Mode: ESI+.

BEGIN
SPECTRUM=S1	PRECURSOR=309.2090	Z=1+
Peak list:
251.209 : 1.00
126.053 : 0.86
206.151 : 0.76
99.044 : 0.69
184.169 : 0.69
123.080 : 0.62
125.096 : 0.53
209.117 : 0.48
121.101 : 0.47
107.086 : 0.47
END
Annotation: By mass alone: 121.101 C9H13+, 107.086 C8H11+, 99.044 C5H7O2+. No formula scored well. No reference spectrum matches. RT = 173 s

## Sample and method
Source given for the study: drinking fountain
Mass spectrometer: Q Exactive
Preparation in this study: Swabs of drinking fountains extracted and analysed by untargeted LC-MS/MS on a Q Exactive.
Material: drinking fountain swab
Setting: public drinking fountain
Study: Wide MS Course Human Habitat Group 5
Tags: Metabolomics, Meta-metabolimcs
Repository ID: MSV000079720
